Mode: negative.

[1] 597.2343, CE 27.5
370.1368 131
369.1340 988 C21H21O6-
358.1380 92
357.1341 999 C20H21O6-
354.1100 134 C20H18O6-•
342.1107 374 C19H18O6-•
340.0911 46
339.1238 85 C20H19O5-
339.0873 508 C19H15O6-
327.0875 358 C18H15O6-
324.0995 104
324.0633 59
323.0922 161 C19H15O5-
322.0836 56
312.0644 116 C17H12O6-•
311.0926 47 C18H15O5-
309.0763 88 C18H13O5-
308.0690 82
296.0686 72
283.0975 111 C17H15O4-
280.0741 48
268.0735 120 C16H12O4-•
Interpretation: Tentative composition C32H37O11-. Estimated probability 0.59.

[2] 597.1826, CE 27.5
597.1816 84 C27H33O15- precursor
477.1402 198 C23H25O11- (loss of C4H8O4)
459.1295 107 C23H23O10- (loss of C4H10O5)
417.1187 227 C21H21O9- (loss of C6H12O6)
388.1121 86
387.1086 832 C20H19O8-
358.1016 102
357.0981 999 C19H17O7-
327.0872 74 C18H15O6-
315.0877 178 C17H15O6-
239.0557 102 C11H11O6-
209.0451 292 C10H9O5-
189.0550 70 C11H9O3-
179.0345 78 C9H7O4-
167.0343 298 C8H7O4-
165.0548 83 C9H9O3-
139.0392 103 C7H7O3-
137.0597 78
125.0234 137
123.0441 180
119.0491 92
81.0333 79
Interpretation: [M-H]- of C27H34O15; best candidate, uncertain: Phloretin + C-Hex, C-Hex, O=C(CCc1ccc(O)cc1)c1c(O)c(C2OC(CO)C(O)C(O)C2O)c(O)c(C2OC(CO)C(O)C(O)C2O)c1O. Estimated probability 0.53.
Structure candidates for C27H34O15 [M-H]-, most likely first: Phloretin + C-Hex, C-Hex, O=C(CCc1ccc(O)cc1)c1c(O)c(C2OC(CO)C(O)C(O)C2O)c(O)c(C2OC(CO)C(O)C(O)C2O)c1O 53%; other 47%

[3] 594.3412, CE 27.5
521.3068 118
520.3042 999 C25H47NO8P- (loss of C3H6O2)
296.2309 69
295.2276 775 C18H31O3-
277.2170 180 C18H29O2-
242.0793 37
224.0689 115 C7H15NO5P-
195.1383 199 C12H19O2-
168.0423 52 C4H11NO4P-
152.9948 63
78.9577 308
59.0125 256
Interpretation: A weak lead: LPC 18:2;O, C26H50NO8P, [M+CH3COO]-. Estimated probability 0.86.

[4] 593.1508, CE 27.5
593.1509 884 C27H29O15- precursor
286.0436 72
285.0402 999 C15H9O6-
284.0326 594 C15H8O6-•
257.0456 69 C14H9O5-
256.0342 58
255.0296 625
229.0501 121 C13H9O4-
227.0344 369 C13H7O4-
211.0391 31
187.0394 33
151.0028 31
107.0128 32
85.0282 32
Interpretation: Tentatively kaempferol-3-O-rutinoside, CC1OC(OCC2OC(Oc3c(-c4ccc(O)cc4)oc4cc(O)cc(O)c4c3=O)C(O)C(O)C2O)C(O)C(O)C1O or a related isomer (C27H30O15, [M-H]-). Class: Flavonoids. Estimated probability 0.67.
Structure candidates for C27H30O15 [M-H]-, most likely first: kaempferol-3-O-rutinoside, CC1OC(OCC2OC(Oc3c(-c4ccc(O)cc4)oc4cc(O)cc(O)c4c3=O)C(O)C(O)C2O)C(O)C(O)C1O 67%; Kaempferol-3-O-glucoside-3''-rhamnoside, CC1OC(OC2C(O)C(CO)OC(Oc3c(-c4ccc(O)cc4)oc4cc(O)cc(O)c4c3=O)C2O)C(O)C(O)C1O 3%; Kaempferol-7-O-neohesperidoside, CC1OC(OC2C(Oc3c(-c4ccc(O)cc4)oc4cc(O)cc(O)c4c3=O)OC(CO)C(O)C2O)C(O)C(O)C1O 3%; other 27%

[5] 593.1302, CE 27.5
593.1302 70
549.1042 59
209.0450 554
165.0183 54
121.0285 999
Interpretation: C30H25O13-; most likely C30H26O13 as [M-H]-. No structure assigned.

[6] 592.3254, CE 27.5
519.2911 71
518.2887 580 C25H45NO8P- (loss of C3H6O2)
294.2156 94
293.2122 999 C18H29O3-
275.2016 52 C18H27O2-
242.0804 79 C7H17NO6P-
223.1332 114 C13H19O3-
195.1384 134 C12H19O2-
168.0429 42 C4H11NO4P-
152.9953 57 C3H6O5P-
78.9578 208
59.0125 310
Interpretation: A weak lead: LPC 18:3;O, C26H48NO8P, [M+CH3COO]-. Estimated probability 0.72.

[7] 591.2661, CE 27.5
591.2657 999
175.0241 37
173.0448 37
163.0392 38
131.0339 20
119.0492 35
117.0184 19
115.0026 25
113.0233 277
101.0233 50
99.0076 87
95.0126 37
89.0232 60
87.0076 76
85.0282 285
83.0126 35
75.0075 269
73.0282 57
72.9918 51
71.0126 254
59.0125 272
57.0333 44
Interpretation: Tentative composition C27H43O14-. The call may need more than this one scan.

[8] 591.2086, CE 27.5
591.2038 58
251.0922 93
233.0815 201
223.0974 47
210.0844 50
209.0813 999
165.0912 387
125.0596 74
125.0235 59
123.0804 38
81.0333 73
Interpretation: Formula: undetermined. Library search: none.

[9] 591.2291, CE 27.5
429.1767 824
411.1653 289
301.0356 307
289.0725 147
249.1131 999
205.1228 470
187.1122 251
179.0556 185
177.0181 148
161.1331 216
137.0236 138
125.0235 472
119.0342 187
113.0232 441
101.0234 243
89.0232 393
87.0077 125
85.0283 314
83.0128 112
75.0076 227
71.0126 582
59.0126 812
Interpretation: Losses from the precursor: C6H10O5 to 429.1767, C6H12O6 to 411.1653. Formula: undetermined. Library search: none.

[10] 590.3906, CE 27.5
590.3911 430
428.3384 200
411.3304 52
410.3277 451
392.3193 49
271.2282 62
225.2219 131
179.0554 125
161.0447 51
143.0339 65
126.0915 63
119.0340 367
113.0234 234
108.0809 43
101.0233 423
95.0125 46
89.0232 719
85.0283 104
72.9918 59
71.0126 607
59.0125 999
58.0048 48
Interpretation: Losses from the precursor: C6H10O5 to 428.3384, C6H12O6 to 410.3277. Formula: undetermined. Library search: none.

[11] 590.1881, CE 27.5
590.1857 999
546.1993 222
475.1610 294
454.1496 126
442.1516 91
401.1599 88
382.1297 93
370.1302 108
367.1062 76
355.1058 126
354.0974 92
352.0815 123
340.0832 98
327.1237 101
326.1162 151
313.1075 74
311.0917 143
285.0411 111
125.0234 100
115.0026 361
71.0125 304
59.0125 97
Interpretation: Losses from the precursor: CO2 to 546.1993. Formula: undetermined. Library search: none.

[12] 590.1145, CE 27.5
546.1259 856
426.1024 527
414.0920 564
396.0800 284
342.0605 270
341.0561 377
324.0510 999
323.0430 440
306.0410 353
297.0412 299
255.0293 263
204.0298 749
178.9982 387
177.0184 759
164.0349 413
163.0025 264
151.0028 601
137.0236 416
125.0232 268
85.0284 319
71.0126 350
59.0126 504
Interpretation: Losses from the precursor: CO2 to 546.1259. Fragments with one fitting formula: 164.0349 C8H6NO3-. Ranked ion formulas (unconfirmed): C18H30N3O15P2- (score 0.12, explains 100%). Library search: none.

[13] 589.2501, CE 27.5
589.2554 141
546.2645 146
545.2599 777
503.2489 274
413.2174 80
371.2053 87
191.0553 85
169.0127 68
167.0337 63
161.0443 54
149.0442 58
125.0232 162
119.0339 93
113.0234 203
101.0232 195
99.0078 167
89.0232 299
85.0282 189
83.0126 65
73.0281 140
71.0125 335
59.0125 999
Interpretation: Losses from the precursor: CO2 to 545.2599, C3H2O3 to 503.2489. Formula: undetermined. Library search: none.

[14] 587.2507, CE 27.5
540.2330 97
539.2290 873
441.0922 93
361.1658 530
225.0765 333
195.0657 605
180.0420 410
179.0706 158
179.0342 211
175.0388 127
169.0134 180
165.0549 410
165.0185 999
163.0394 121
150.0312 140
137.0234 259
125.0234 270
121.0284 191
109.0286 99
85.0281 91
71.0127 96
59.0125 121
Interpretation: Fragments with one fitting formula: 150.0312 C6H4N3O2-. Formula: undetermined. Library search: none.

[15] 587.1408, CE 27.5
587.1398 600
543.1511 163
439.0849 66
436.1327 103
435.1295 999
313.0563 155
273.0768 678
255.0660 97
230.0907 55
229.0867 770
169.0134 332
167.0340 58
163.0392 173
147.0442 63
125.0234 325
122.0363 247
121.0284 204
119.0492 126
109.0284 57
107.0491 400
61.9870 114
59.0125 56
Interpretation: Losses from the precursor: CO2 to 543.1511. Fragments with one fitting formula: 122.0363 C5H4N3O-. Formula: undetermined. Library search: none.

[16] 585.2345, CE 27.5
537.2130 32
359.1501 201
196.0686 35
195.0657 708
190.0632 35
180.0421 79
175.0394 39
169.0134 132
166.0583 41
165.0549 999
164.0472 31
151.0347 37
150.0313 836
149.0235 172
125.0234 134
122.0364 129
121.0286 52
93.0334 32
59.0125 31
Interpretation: Fragments with one fitting formula: 150.0313 C6H4N3O2-, 122.0364 C5H4N3O-. Formula: undetermined. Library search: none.

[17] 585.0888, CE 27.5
454.0857 151
453.0828 999 C23H17O10- (loss of C4H4O5)
435.0696 99
409.0924 469 C22H17O8- (loss of C5H4O7)
391.0825 169 C22H15O7- (loss of C5H6O8)
315.0511 313 C16H11O7-
287.0559 194 C15H11O6-
271.0605 102 C15H11O5-
243.0660 674 C14H11O4-
241.0508 178 C14H9O4-
227.0346 133 C13H7O4-
225.0560 233 C14H9O3-
217.0504 205 C12H9O4-
215.0709 459 C13H11O3-
213.0556 90 C13H9O3-
197.0602 192 C13H9O2-
167.0341 259 C8H7O4-
165.0185 223 C8H5O4-
149.0086 135 C4H5O6-
137.0236 203 C7H5O3-
125.0234 245
87.0076 124
Interpretation: Tentative composition C27H21O15-. Estimated probability 0.83.

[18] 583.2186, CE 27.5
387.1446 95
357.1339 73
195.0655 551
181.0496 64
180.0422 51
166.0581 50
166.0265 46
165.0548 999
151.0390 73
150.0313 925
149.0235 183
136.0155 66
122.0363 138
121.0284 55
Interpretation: Fragments with one fitting formula: 150.0313 C6H4N3O2-, 122.0363 C5H4N3O-. Ranked ion formulas (unconfirmed): C25H28FN10O6- (score 0.88, explains 100%). Top candidate: [M-H]- of C25H29FN10O6. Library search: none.

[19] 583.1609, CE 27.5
583.1609 915 C33H27O10- precursor
568.1367 424 C32H24O10-•
552.1378 130
551.1352 595 C32H23O9- (loss of CH4O)
536.1123 214 C31H20O9-•
521.0869 206 C30H17O9- (loss of C3H10O)
506.0646 137
430.1045 384
429.0987 999 C25H17O7- (loss of C8H10O3)
415.0810 141
414.0742 367 C24H14O7-•
400.0568 259
399.0508 692
371.0566 170
297.0770 132 C17H13O5-
267.0293 149
255.0295 187
153.0548 248
138.0314 490 C7H6O3-•
123.0077 541
121.0285 110
109.0285 140
Interpretation: C33H27O10-; most likely C33H28O10 as [M-H]-. No structure assigned. Estimated probability 0.76.
Structure candidates for C33H28O10 [M-H]-, most likely first: Anhydroflavomannin-9,10-quinone 6,6',8'-tri-O-methyl ether, COc1cc2c(c(O)c1-c1c(OC)cc3cc4c(c(O)c3c1OC)C(=O)CC(C)(O)C4)C(=O)c1c(O)cc(C)cc1C2=O 10%; COc1cc(OC)c2c(O)c3c(c(-c4c(O)cc(O)c5c4C(=O)c4cc(C)cc(OC)c4C5=O)c2c1)CC(C)(O)CC3=O 5%; other 85%

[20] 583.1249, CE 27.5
583.1238 542 C32H23O11- precursor
566.1196 143
565.1137 999 C32H21O10- (loss of H2O)
539.1352 318 C31H23O9- (loss of CO2)
499.1046 95 C28H19O9- (loss of C4H4O2)
497.1244 89 C29H21O8- (loss of C3H2O3)
437.1064 59
431.1138 126 C25H19O7- (loss of C7H4O4)
429.0984 253 C25H17O7- (loss of C7H6O4)
374.0422 123
307.0626 53
297.0772 76 C17H13O5-
282.0525 135
241.0497 68
239.0345 125
178.9976 93
152.0110 118 C7H4O4-•
151.0019 53
125.0235 755 C6H5O3-
124.0154 57
59.0125 85
57.0332 171
Interpretation: C32H23O11-; most likely C32H24O11 as [M-H]-. No structure assigned. Estimated probability 0.81.

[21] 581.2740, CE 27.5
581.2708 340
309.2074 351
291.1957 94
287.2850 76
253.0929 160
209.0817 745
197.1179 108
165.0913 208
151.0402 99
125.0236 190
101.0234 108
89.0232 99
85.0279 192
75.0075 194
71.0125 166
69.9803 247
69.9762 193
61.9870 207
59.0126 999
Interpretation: Ranked ion formulas (unconfirmed): C27H42N4O8P- (score 0.27, explains 80%). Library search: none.

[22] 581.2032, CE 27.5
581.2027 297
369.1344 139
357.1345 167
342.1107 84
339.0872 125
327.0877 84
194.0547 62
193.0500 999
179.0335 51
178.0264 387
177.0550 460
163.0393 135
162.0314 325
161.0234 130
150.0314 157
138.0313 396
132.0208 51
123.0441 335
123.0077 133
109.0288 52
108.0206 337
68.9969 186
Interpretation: Fragments with one fitting formula: 150.0314 C6H4N3O2-, 138.0313 C5H4N3O2-, 108.0206 C4H2N3O-. Formula: undetermined. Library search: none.

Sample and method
Species named by the depositors: Indigofera bungeana
Instrument: Q Exactive
Project: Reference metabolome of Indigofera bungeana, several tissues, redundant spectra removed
